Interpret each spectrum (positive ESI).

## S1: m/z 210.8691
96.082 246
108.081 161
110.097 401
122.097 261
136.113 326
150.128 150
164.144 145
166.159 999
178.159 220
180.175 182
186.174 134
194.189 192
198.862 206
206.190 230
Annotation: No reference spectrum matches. No formula scored well. Retention 5.7 min.

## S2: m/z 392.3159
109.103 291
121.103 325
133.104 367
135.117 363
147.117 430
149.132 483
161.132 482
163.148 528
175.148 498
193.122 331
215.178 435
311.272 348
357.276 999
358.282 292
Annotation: Ion formula probably C24H42NO3+. Retention 5.8 min.
Annotated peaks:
  m/z 357.276 C24H37O2+ (loss of H2O + NH3)
  m/z 311.272 C23H35+ (loss of CH7NO3)
  m/z 215.178 C16H23+ (loss of C8H19NO3)
  m/z 193.122 C12H17O2+ (loss of C12H25NO)
  m/z 175.148 C13H19+
  m/z 163.148 C12H19+
  m/z 161.132 C12H17+
  m/z 149.132 C11H17+
  m/z 147.117 C11H15+
  m/z 135.117 C10H15+
  m/z 121.103 C9H13+
  m/z 109.103 C8H13+

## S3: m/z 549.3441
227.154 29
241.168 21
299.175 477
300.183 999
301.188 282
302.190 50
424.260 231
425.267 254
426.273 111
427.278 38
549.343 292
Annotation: C32H45N4O4+; most likely C32H44N4O4 as [M+H]+. No structure assigned. This scan alone may not settle the call. Retention 6.0 min.
Annotated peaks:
  m/z 549.343 precursor
  m/z 426.273 C25H36N3O3+ (loss of C7H9NO)
  m/z 425.267 C27H37O4+ (loss of C5H8N4)
  m/z 424.260 C25H34N3O3+ (loss of C7H11NO)

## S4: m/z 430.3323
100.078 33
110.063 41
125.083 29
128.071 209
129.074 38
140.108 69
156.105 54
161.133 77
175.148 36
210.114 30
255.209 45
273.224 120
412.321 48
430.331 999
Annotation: Ion formula probably C27H44NO3+. Retention 5.5 min.
Annotated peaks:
  m/z 430.331 precursor
  m/z 412.321 C27H42NO2+ (loss of H2O)
  m/z 273.224 C19H29O+ (loss of C8H15NO2)
  m/z 255.209 C19H27+ (loss of C8H17NO3)
  m/z 210.114 C11H16NO3+
  m/z 175.148 C13H19+
  m/z 161.133 C12H17+
  m/z 140.108 C8H14NO+
  m/z 128.071 C6H10NO2+
  m/z 100.078 C5H10NO+

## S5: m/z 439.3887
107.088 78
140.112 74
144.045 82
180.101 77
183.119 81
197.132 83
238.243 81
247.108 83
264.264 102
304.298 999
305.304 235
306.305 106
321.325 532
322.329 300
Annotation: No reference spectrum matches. Candidate ion formulas, none certain: C26H51N2O3+ 0.09. Retention 6.4 min.

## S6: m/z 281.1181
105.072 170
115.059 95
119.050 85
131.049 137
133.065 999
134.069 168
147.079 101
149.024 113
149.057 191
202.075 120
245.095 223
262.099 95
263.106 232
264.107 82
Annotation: C18H17O3+; most likely C18H16O3 as [M+H]+. No structure assigned. Retention 6.0 min.
Annotated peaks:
  m/z 263.106 C18H15O2+ (loss of H2O)
  m/z 245.095 C18H13O+ (loss of 2 H2O)
  m/z 149.024 C8H5O3+ (loss of C10H12)
  m/z 147.079 C10H11O+ (loss of C8H6O2)
  m/z 133.065 C9H9O+ (loss of C9H8O2)
  m/z 131.049 C9H7O+ (loss of C9H10O2)
  m/z 119.050 C8H7O+ (loss of C10H10O2)
  m/z 105.072 C8H9+ (loss of C10H8O3)
Possible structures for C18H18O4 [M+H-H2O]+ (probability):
  Enterolactone, O=C1OCC(Cc2cccc(O)c2)C1Cc1cccc(O)c1 10%
  other 90%

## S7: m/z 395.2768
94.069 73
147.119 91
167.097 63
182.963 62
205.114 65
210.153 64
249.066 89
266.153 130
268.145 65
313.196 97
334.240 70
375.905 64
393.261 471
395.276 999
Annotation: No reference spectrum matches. No formula scored well. Retention 7.2 min.

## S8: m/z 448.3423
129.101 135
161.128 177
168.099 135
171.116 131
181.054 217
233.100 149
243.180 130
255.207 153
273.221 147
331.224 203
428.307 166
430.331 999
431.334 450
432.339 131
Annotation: Ion formula probably C27H46NO4+. Much of the strong signal is not assigned to this ion. Retention 5.9 min.

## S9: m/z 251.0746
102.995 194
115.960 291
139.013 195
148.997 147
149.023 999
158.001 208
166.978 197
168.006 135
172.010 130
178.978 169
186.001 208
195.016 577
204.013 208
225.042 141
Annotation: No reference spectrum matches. No formula scored well. Low-mass fragments fit 139.013 C5H3N2O3+. Retention 7.0 min.

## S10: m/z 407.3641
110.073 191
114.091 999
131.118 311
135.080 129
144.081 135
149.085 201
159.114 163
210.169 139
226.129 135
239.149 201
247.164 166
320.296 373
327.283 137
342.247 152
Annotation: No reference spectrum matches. Candidate ion formulas, none certain: C25H47N2O2+ 0.33. Retention 7.3 min.

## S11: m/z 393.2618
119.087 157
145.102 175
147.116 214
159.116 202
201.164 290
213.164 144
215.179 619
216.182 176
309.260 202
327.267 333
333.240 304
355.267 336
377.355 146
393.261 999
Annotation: Ion formula probably C21H38NaO5+. Retention 7.4 min.
Annotated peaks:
  m/z 393.261 precursor
  m/z 333.240 C19H34NaO3+ (loss of C2H4O2)
  m/z 145.102 C11H13+
  m/z 119.087 C9H11+

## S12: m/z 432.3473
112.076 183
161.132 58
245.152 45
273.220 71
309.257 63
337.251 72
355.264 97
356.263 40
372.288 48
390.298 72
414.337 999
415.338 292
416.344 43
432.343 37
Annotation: Tentatively CC1CNC2C(C)C3C(CC4C5CCC6CC(O)CCC6(C)C5CCC43C)OC2(O)C1 or a related isomer (C27H45NO3, [M+H]+). Retention 5.9 min.
Annotated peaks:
  m/z 414.337 C27H44NO2+ (loss of H2O)
  m/z 390.298 C24H40NO3+ (loss of C3H6)
  m/z 372.288 C24H38NO2+ (loss of C3H8O)
  m/z 355.264 C24H35O2+ (loss of C3H11NO)
  m/z 337.251 C24H33O+ (loss of C3H13NO2)
  m/z 273.220 C19H29O+ (loss of C8H17NO2)
  m/z 245.152 C16H21O2+ (loss of C11H25NO)
  m/z 161.132 C12H17+
  m/z 112.076 C6H10NO+
Possible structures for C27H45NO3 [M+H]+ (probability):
  CC1CNC2C(C)C3C(CC4C5CCC6CC(O)CCC6(C)C5CCC43C)OC2(O)C1 35%
  CC1CNC2(CC1O)OC1CC3C4CCC5CC(O)CCC5(C)C4CCC3(C)C1C2C 6%
  Peimine, CC1CCC2N(C1)CC1C3CC4C(CC(O)C5CC(O)CCC54C)C3CCC1C2(C)O 3%
  other 56%

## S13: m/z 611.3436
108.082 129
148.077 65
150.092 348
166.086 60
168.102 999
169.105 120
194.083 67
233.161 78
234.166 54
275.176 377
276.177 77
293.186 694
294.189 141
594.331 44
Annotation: C33H47N4O7+; most likely C33H46N4O7 as [M+H]+. No structure assigned. Retention 6.5 min.
Annotated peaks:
  m/z 275.176 C16H23N2O2+
  m/z 233.161 C9H21N4O3+
  m/z 194.083 C10H12NO3+
  m/z 168.102 C9H14NO2+
  m/z 166.086 C9H12NO2+
  m/z 150.092 C9H12NO+
  m/z 148.077 C9H10NO+
  m/z 108.082 C7H10N+

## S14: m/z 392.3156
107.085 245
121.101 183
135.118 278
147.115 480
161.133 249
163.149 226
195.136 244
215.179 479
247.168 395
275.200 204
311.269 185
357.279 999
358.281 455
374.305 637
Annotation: Ion formula probably C24H42NO3+. This scan alone may not settle the call. Retention 6.4 min.
Annotated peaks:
  m/z 374.305 C24H40NO2+ (loss of H2O)
  m/z 357.279 C24H37O2+ (loss of H2O + NH3)
  m/z 275.200 C18H27O2+ (loss of C6H15NO)
  m/z 247.168 C16H23O2+ (loss of C8H19NO)
  m/z 215.179 C16H23+ (loss of C8H19NO3)
  m/z 195.136 C12H19O2+ (loss of C12H23NO)
  m/z 163.149 C12H19+
  m/z 161.133 C12H17+
  m/z 147.115 C11H15+
  m/z 135.118 C10H15+
  m/z 121.101 C9H13+
  m/z 107.085 C8H11+

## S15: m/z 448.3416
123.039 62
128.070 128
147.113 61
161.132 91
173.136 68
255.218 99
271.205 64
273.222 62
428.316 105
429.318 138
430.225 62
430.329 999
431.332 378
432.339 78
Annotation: Ion formula probably C27H46NO4+. This scan alone may not settle the call. Retention 5.8 min.
Annotated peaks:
  m/z 430.329 C27H44NO3+ (loss of H2O)
  m/z 273.222 C19H29O+ (loss of C8H17NO3)
  m/z 271.205 C19H27O+ (loss of C8H19NO3)
  m/z 161.132 C12H17+
  m/z 128.070 C6H10NO2+

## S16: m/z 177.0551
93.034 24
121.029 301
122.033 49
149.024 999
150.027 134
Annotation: Tentatively Monoethyl phthalate, CCOC(=O)c1ccccc1C(=O)O (C10H10O4, [M+H-H2O]+). Class: Benzene and substituted derivatives. Retention 7.0 min.
Annotated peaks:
  m/z 149.024 C8H5O3+ (loss of C2H4)
  m/z 121.029 C7H5O2+ (loss of C3H4O)
Possible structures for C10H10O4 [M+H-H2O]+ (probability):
  Monoethyl phthalate, CCOC(=O)c1ccccc1C(=O)O 60%
  other 40%

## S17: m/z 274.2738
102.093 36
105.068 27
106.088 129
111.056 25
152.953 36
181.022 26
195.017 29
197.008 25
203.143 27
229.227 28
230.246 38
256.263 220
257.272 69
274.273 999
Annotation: Ion formula probably C16H36NO2+. Retention 7.0 min.
Annotated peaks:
  m/z 274.273 precursor
  m/z 256.263 C16H34NO+ (loss of H2O)
  m/z 106.088 C4H12NO2+ (loss of C12H24)
  m/z 102.093 C5H12NO+ (loss of C11H24O)
Possible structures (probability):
  Palmitic acid, CCCCCCCCCCCCCCCC(=O)O as [M+NH4]+ 23%
  Lauryldiethanolamine, CCCCCCCCCCCCN(CCO)CCO as [M+H]+ 3%
  other 74%

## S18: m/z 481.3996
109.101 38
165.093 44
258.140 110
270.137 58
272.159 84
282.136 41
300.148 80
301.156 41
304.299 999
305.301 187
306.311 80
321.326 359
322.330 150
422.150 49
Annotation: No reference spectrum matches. Candidate ion formulas, none certain: C28H53N2O4+ 0.15. Retention 6.9 min.

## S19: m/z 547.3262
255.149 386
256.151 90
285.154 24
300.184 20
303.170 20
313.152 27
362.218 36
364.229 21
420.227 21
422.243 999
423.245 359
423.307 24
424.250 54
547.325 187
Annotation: C32H43N4O4+; most likely C32H42N4O4 as [M+H]+. No structure assigned. Retention 6.9 min.
Annotated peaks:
  m/z 547.325 precursor
  m/z 422.243 C25H32N3O3+ (loss of C7H11NO)

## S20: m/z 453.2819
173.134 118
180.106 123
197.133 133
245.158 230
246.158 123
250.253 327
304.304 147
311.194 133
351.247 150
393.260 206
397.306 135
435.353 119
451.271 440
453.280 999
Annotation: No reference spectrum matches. No formula scored well. Mass differences fit C2H4O2 to 393.260. Retention 6.8 min.

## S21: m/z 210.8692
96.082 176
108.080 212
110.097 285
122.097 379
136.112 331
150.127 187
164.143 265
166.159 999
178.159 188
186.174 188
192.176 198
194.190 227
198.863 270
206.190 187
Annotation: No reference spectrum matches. No formula scored well. Retention 5.7 min.

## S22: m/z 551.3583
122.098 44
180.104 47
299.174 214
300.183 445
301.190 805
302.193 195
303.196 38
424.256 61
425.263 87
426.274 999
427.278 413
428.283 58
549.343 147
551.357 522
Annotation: Ion formula probably C32H47N4O4+. Retention 6.2 min.
Annotated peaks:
  m/z 551.357 precursor
  m/z 426.274 C25H36N3O3+ (loss of C7H11NO)
  m/z 425.263 C29H33N2O+ (loss of C3H14N2O3)
  m/z 424.256 C25H34N3O3+ (loss of C7H13NO)
  m/z 180.104 C10H14NO2+
  m/z 122.098 C8H12N+

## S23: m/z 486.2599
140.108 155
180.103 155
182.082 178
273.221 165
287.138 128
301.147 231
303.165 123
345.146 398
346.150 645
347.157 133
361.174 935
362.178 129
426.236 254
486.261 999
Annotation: C26H36N3O6+; most likely C26H35N3O6 as [M+H]+. No structure assigned. This scan alone may not settle the call. Retention 6.3 min.
Annotated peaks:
  m/z 486.261 precursor
  m/z 426.236 C24H32N3O4+ (loss of C2H4O2)
  m/z 361.174 C19H25N2O5+ (loss of C7H11NO)
  m/z 301.147 C18H21O4+ (loss of C8H15N3O2)
  m/z 287.138 C16H19N2O3+ (loss of C10H17NO3)
  m/z 182.082 C9H12NO3+
  m/z 180.103 C10H14NO2+
  m/z 140.108 C8H14NO+

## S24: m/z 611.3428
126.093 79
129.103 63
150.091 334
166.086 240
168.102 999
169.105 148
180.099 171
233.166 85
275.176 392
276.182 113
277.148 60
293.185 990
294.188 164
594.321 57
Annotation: C33H47N4O7+; most likely C33H46N4O7 as [M+H]+. No structure assigned. Retention 6.4 min.
Annotated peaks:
  m/z 594.321 C33H44N3O7+ (loss of NH3)
  m/z 277.148 C17H17N4+
  m/z 276.182 C13H26NO5+
  m/z 233.166 C14H21N2O+
  m/z 180.099 C5H14N3O4+
  m/z 168.102 C9H14NO2+
  m/z 166.086 C9H12NO2+
  m/z 150.091 C9H12NO+
  m/z 129.103 C6H13N2O+
  m/z 126.093 C7H12NO+

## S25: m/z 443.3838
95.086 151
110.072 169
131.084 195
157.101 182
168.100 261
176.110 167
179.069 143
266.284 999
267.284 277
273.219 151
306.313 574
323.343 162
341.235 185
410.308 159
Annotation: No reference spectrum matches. Candidate ion formulas, none certain: C25H51N2O4+ 0.29. Retention 6.9 min.

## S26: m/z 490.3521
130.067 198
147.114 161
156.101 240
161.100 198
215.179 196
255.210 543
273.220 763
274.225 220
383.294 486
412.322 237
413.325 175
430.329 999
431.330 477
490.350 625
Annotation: Ion formula probably C29H48NO5+. Retention 6.7 min.
Annotated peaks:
  m/z 490.350 precursor
  m/z 430.329 C27H44NO3+ (loss of C2H4O2)
  m/z 413.325 C24H45O5+ (loss of C5H3N)
  m/z 412.322 C27H42NO2+ (loss of C2H6O3)
  m/z 383.294 C26H39O2+ (loss of C3H9NO3)
  m/z 273.220 C19H29O+
  m/z 255.210 C19H27+
  m/z 215.179 C16H23+
  m/z 156.101 C8H14NO2+
  m/z 130.067 C9H8N+

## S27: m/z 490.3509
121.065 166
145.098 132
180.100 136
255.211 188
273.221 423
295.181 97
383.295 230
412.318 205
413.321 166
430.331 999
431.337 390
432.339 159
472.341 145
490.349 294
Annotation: C29H48NO5+; most likely C29H47NO5 as [M+H]+. No structure assigned. Retention 6.7 min.
Annotated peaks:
  m/z 490.349 precursor
  m/z 472.341 C29H46NO4+ (loss of H2O)
  m/z 430.331 C27H44NO3+ (loss of C2H4O2)
  m/z 383.295 C26H39O2+ (loss of C3H9NO3)
  m/z 273.221 C19H29O+
  m/z 255.211 C19H27+
  m/z 121.065 C8H9O+
Possible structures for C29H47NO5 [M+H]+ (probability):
  CC(=O)OC1CC(CO)CNC12OC1CC3C4CCC5CC(O)CCC5(C)C4CCC3(C)C1C2C (in silico) 15%
  CC(=O)OC1CCC2(C)C(CCC3C2CCC2(C)C3CC3OC4(NCC(CO)CC4O)C(C)C32)C1 (in silico) 3%
  other 82%

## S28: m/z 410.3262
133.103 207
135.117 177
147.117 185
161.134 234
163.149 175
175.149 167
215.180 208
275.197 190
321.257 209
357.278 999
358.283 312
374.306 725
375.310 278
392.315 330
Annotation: Ion formula probably C24H44NO4+. Retention 6.5 min.
Annotated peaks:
  m/z 392.315 C24H42NO3+ (loss of H2O)
  m/z 374.306 C24H40NO2+ (loss of 2 H2O)
  m/z 357.278 C24H37O2+ (loss of 2 H2O + NH3)
  m/z 321.257 C24H33+ (loss of H11NO4)
  m/z 215.180 C16H23+ (loss of C8H21NO4)
  m/z 175.149 C13H19+
  m/z 163.149 C12H19+
  m/z 161.134 C12H17+
  m/z 147.117 C11H15+
  m/z 135.117 C10H15+
  m/z 133.103 C10H13+

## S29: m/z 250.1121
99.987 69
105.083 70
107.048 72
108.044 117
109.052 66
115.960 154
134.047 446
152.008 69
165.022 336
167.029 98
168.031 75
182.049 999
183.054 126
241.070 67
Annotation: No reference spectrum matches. Candidate ion formulas, none certain: C10H20NO4S+ 0.20. Mass differences fit C5H8 to 182.049. Retention 5.8 min.

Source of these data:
Organism or sample type: Homo sapiens
Mass spectrometer: maXis
Study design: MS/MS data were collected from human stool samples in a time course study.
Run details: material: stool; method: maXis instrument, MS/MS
Project: Human Stool Study from Human Stool
